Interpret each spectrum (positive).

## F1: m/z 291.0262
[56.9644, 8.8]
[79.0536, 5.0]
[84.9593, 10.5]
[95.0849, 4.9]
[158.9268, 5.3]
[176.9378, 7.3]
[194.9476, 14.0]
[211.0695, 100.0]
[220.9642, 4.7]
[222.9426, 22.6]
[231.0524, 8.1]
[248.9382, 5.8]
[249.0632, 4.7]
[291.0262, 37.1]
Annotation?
Precursor loses SO3 to 211.0695. Small ions: 79.0536 C6H7+. Retention time: 10.7 min.

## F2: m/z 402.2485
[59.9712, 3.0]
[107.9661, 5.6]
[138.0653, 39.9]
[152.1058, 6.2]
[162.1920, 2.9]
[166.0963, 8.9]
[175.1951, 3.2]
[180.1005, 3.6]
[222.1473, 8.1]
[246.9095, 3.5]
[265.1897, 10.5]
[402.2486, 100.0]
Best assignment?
Tentatively O=C1CC2(CCCC2)CC(=O)N1CCCCN1CCN(c2ncc(O)cn2)CC1 (C21H31N5O3, [M+H]+). Retention time: 10.9 min.
Assigned peaks: 138.0653 = C6H8N3O+; 152.1058 = C9H14NO+; 166.0963 = C8H12N3O+; 180.1005 = C10H14NO2+; 222.1473 = C13H20NO2+; 265.1897 = C15H25N2O2+; 402.2486 = C21H32N5O3+ precursor
Possible structures for C21H31N5O3 [M+H]+ (probability): O=C1CC2(CCCC2)CC(=O)N1CCCCN1CCN(c2ncc(O)cn2)CC1 (0.70); other (0.30)

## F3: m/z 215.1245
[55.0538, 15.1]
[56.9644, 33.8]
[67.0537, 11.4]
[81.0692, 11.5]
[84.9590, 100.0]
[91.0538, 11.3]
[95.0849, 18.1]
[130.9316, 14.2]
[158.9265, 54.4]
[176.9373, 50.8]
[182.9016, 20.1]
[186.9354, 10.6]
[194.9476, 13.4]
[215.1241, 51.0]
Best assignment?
No confident match or formula. Retention time: 10.9 min.

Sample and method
Species: Homo sapiens
Mass spectrometer: Orbitrap Fusion Lumos
Extract: cold ethanol protein precipitation
Material: plasma (NIST RM 8231 suite)
Method: C18 HSS T3, positive mode
Group: suite 2 material B
Title: RM 8231 Frozen Human Plasma Suite for Metabolomics (Fusion Lumos)
